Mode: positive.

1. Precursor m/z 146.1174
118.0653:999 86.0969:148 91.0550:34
The ion is C7H16NO2+. Much of the strong signal is not assigned to this ion. RT = 4.8 min

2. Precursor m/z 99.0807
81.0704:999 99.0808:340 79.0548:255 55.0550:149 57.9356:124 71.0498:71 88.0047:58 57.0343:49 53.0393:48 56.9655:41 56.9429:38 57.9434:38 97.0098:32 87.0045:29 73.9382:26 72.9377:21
C6H11O+; most likely C6H10O as [M+H]+. No structure assigned. (p = 0.79). RT = 4.8 min.
Peak assignments: 53.0393 C4H5+ (loss of C2H6O) | 55.0550 C4H7+ (loss of C2H4O) | 57.0343 C3H5O+ (loss of C3H6) | 71.0498 C4H7O+ (loss of C2H4) | 81.0704 C6H9+ (loss of H2O) | 99.0808 precursor
Possible structures for C6H10O [M+H]+ (probability): Cyclohexanone, O=C1CCCCC1 10% | something else 90%

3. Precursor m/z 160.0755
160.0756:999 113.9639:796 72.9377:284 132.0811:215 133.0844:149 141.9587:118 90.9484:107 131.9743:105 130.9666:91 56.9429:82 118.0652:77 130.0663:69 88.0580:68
Likely Indole-3-acetaldehyde, O=CCc1c[nH]c2ccccc12 (C10H9NO, [M+H]+). RT = 4.8 min

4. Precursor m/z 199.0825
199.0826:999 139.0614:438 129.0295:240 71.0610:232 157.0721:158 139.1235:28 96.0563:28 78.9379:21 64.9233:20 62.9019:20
C7H11N4O3+; most likely C7H10N4O3 as [M+H]+. No structure assigned. (p = 0.85). RT = 4.9 min.
Peak assignments: 71.0610 C3H7N2+ | 96.0563 C4H6N3+ | 129.0295 C4H5N2O3+ (loss of C3H6N2) | 139.0614 C5H7N4O+ (loss of C2H4O2) | 157.0721 C5H9N4O2+ (loss of C2H2O) | 199.0826 precursor
Possible structures for C7H10N4O3 [M+H]+ (probability): COC(=O)c1nc(N(C)C)nc(=O)[nH]1 (in silico) 20% | something else 80%

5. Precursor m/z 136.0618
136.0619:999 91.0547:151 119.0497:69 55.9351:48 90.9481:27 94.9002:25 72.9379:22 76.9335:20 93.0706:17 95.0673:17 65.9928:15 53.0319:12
Ion formula probably C5H6N5+. RT = 4.9 min

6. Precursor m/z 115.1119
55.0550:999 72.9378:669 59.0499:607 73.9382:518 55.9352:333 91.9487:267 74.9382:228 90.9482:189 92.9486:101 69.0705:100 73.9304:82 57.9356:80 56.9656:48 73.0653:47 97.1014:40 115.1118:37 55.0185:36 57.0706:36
C7H15O+; most likely C7H14O as [M+H]+. No structure assigned. Much of the strong signal is not assigned to this ion. RT = 4.9 min

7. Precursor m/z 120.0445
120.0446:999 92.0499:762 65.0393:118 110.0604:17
[M+H-H2O]+ of C7H7NO2; probably 2-Aminobenzoic acid, Nc1ccccc1C(=O)O or a near isomer. (p = 0.74). RT = 4.9 min.
Peak assignments: 65.0393 C5H5+ (loss of C2HNO) | 92.0499 C6H6N+ (loss of CO) | 120.0446 precursor
Possible structures for C7H7NO2 [M+H-H2O]+ (probability): 2-Aminobenzoic acid, Nc1ccccc1C(=O)O 47% | something else 53%

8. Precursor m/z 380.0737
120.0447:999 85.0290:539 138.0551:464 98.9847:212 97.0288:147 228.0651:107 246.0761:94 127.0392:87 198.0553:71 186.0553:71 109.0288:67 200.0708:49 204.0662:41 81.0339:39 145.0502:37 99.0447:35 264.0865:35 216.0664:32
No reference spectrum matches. Candidate ion formulas, none certain: C18H15NNaO7+ (90% of fragment height); C15H19KNO8+ (90% of fragment height). Small ions: 138.0551 C7H8NO2+, 127.0392 C6H7O3+, 109.0288 C6H5O2+, 97.0288 C5H5O2+, 85.0290 C4H5O2+. RT = 4.9 min

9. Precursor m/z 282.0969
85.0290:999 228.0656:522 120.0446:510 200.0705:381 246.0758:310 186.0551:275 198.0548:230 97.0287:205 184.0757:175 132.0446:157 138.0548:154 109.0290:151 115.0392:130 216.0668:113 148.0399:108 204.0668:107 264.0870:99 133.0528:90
[M+H-H2O]+ of C13H17NO7; best candidate, uncertain: 2-[(3,4,5,6-tetrahydroxy-2-oxohexyl)amino]benzoic acid, O=C(O)c1ccccc1NCC(=O)C(O)C(O)C(O)CO. (p = 0.67). RT = 4.9 min.
Peak assignments: 85.0290 C4H5O2+ | 97.0287 C5H5O2+ | 109.0290 C6H5O2+ | 115.0392 C5H7O3+ | 120.0446 C7H6NO+ | 132.0446 C8H6NO+ | 138.0548 C7H8NO2+ | 148.0399 C8H6NO2+ | 184.0757 C12H10NO+ (loss of CH6O5) | 186.0551 C11H8NO2+ (loss of C2H8O4) | 198.0548 C12H8NO2+ (loss of CH8O4) | 200.0705 C12H10NO2+ (loss of CH6O4) | 204.0668 C11H10NO3+ (loss of C2H6O3) | 216.0668 C12H10NO3+ (loss of CH6O3) | 228.0656 C13H10NO3+ (loss of 3 H2O) | 264.0870 C13H14NO5+ (loss of H2O)
Possible structures for C13H17NO7 [M+H-H2O]+ (probability): 2-[(3,4,5,6-tetrahydroxy-2-oxohexyl)amino]benzoic acid, O=C(O)c1ccccc1NCC(=O)C(O)C(O)C(O)CO 67% | O=C(O)c1ccccc1NC1OC(CO)C(O)C(O)C1O 6% | anthraniloyl-O-glucose, Nc1ccccc1C(=O)OC1OC(CO)C(O)C(O)C1O 5% | something else 22%

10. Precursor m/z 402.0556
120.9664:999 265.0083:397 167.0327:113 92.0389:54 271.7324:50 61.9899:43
Ion formula probably C13H18NNaO10P+. Much of the strong signal is not assigned to this ion. RT = 4.9 min

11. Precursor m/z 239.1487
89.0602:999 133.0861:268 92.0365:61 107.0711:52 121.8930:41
[M+H]+ of C10H22O6; best candidate, uncertain: pentaethylene glycol, OCCOCCOCCOCCOCCO. (p = 0.58). RT = 4.9 min.
Peak assignments: 89.0602 C4H9O2+ | 107.0711 C4H11O3+ | 133.0861 C6H13O3+
Possible structures for C10H22O6 [M+H]+ (probability): pentaethylene glycol, OCCOCCOCCOCCOCCO 58% | 2-[2-[1-[2-(2-hydroxyethoxy)ethoxy]ethoxy]ethoxy]ethanol, CC(OCCOCCO)OCCOCCO 4% | 4-[2-[2-(2-hydroxyethoxy)ethoxy]ethoxy]butane-1,3-diol, OCCOCCOCCOCC(O)CCO 3% | something else 35%

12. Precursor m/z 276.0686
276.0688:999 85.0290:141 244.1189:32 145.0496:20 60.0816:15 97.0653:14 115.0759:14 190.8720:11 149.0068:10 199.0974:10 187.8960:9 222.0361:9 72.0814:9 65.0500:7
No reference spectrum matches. Candidate ion formulas, none certain: C14H14NO3S+ (41% of fragment height). Small ions: 97.0653 C6H9O+, 85.0290 C4H5O2+, 72.0814 C4H10N+. RT = 4.9 min

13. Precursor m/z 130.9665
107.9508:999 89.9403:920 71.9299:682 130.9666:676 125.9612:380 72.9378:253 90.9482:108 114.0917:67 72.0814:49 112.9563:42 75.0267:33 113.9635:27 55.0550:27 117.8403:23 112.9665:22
Reads as inorganic or metal-containing ion. (p = 0.80). RT = 4.9 min

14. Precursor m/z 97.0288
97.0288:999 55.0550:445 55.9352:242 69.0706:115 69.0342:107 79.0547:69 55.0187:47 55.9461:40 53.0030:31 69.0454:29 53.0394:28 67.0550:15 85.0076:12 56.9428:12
C5H5O2+; most likely C5H4O2 as [M+H]+. No structure assigned. RT = 4.9 min

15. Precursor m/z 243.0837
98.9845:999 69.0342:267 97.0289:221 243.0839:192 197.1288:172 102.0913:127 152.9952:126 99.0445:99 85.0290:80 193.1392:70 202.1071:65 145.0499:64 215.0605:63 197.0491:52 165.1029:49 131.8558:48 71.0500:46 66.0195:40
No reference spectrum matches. No formula scored well. Small ions: 145.0499 C6H9O4+, 99.0445 C5H7O2+, 85.0290 C4H5O2+, 69.0342 C4H5O+. RT = 4.9 min

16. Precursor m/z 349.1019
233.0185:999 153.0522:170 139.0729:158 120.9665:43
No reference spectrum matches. No formula scored well. RT = 4.9 min

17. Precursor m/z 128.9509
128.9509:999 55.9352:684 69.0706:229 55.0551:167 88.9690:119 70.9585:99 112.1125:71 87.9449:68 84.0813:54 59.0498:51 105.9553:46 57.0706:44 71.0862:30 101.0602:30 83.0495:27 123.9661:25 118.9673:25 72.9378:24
Reads as iron adduct ion (FeC2H3NO2+). (p = 0.97). RT = 4.9 min

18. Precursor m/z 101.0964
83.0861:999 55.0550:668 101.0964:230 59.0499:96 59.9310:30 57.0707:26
C6H13O+; most likely C6H12O as [M+H]+. No structure assigned. (p = 0.74). RT = 5.0 min.
Peak assignments: 55.0550 C4H7+ (loss of C2H6O) | 59.0499 C3H7O+ (loss of C3H6) | 83.0861 C6H11+ (loss of H2O) | 101.0964 precursor

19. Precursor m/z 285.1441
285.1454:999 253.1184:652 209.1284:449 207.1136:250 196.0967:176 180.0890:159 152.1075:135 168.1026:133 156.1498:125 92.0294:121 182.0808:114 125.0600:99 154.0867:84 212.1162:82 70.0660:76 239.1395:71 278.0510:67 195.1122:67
C13H21N2O5+; most likely C13H20N2O5 as [M+H]+. No structure assigned. (p = 0.75). RT = 5.0 min.
Peak assignments: 70.0660 C4H8N+ | 125.0600 C7H9O2+ | 152.1075 C9H14NO+ | 154.0867 C8H12NO2+ | 168.1026 C9H14NO2+ | 180.0890 C9H12N2O2+• | 182.0808 C9H12NO3+ | 196.0967 C10H14NO3+ (loss of C3H7NO2) | 207.1136 C11H15N2O2+ (loss of C2H6O3) | 209.1284 C11H17N2O2+ (loss of C2H4O3) | 212.1162 C10H16N2O3+• | 239.1395 C12H19N2O3+ (loss of CH2O2) | 253.1184 C12H17N2O4+ (loss of CH4O) | 285.1454 precursor
Possible structures for C13H20N2O5 [M+H]+ (probability): Palythene, CC=CNC1=C(OC)C(=NCC(=O)O)CC(O)(CO)C1 16% | CCCc1nc(C(=O)OCC)c(C(C)(OC)C(=O)O)[nH]1 (in silico) 4% | something else 80%

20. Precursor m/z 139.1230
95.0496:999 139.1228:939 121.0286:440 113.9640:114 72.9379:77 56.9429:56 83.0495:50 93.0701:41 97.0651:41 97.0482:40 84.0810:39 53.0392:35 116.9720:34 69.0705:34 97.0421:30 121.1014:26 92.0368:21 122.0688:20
Ion formula probably C8H15N2+. This spectrum alone may not be enough to confirm it. RT = 5.0 min

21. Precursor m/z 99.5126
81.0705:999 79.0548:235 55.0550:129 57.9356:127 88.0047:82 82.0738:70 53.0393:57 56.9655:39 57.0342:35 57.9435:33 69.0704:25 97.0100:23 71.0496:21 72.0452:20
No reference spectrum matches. No formula scored well. RT = 5.0 min

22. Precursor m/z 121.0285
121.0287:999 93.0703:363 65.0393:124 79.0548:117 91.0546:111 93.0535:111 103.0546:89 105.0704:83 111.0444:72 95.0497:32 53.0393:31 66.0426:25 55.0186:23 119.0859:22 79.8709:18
The ion is C7H5O2+. RT = 5.0 min

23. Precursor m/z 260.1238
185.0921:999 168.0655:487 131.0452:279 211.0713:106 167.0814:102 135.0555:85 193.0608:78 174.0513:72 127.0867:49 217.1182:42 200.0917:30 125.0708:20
Ion formula probably C10H18N3O5+. (p = 0.85). RT = 5.0 min.
Peak assignments: 127.0867 C6H11N2O+ | 131.0452 C4H7N2O3+ | 135.0555 C7H7N2O+ | 167.0814 C8H11N2O2+ (loss of C2H7NO3) | 168.0655 C8H10NO3+ (loss of C2H8N2O2) | 174.0513 C5H8N3O4+ (loss of C5H10O) | 185.0921 C8H13N2O3+ (loss of C2H5NO2) | 193.0608 C9H9N2O3+ (loss of CH9NO2) | 211.0713 C9H11N2O4+ (loss of CH7NO) | 217.1182 C9H17N2O4+ (loss of HNCO)

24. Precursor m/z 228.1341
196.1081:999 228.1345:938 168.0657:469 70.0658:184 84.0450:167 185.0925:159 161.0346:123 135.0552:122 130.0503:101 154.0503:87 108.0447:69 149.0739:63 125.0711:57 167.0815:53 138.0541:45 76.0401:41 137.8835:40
Ion formula probably C10H18N3O3+. This scan alone may not settle the call. (p = 0.81). RT = 5.0 min.
Peak assignments: 70.0658 C4H8N+ | 76.0401 C2H6NO2+ | 84.0450 C4H6NO+ | 108.0447 C6H6NO+ | 125.0711 C6H9N2O+ | 130.0503 C5H8NO3+ (loss of C5H10N2) | 135.0552 C7H7N2O+ (loss of C3H11NO2) | 154.0503 C7H8NO3+ (loss of C3H10N2) | 167.0815 C8H11N2O2+ (loss of C2H7NO) | 168.0657 C8H10NO3+ (loss of C2H8N2) | 185.0925 C8H13N2O3+ (loss of C2H5N) | 196.1081 C9H14N3O2+ (loss of CH4O) | 228.1345 precursor

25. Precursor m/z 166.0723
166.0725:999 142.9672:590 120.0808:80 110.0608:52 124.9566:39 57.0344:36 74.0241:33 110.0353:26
Ion formula probably C6H8N5O+. This spectrum alone may not be enough to confirm it. RT = 5.0 min

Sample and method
Organism or sample type: Caenorhabditis elegans
Mass spectrometer: Q Exactive HF
Preparation in this study: Methanol extraction of lyophilized worm pellets or spent medium; Vanquish UHPLC, Hypersil GOLD C18, water-acetonitrile with 0.1% formic acid; Q Exactive HF, positive mode, MS2 acquisition.
Sample: genotype: wild type (N2); material: worm body (endo-metabolome); method: MS2 acquisition: top5
Data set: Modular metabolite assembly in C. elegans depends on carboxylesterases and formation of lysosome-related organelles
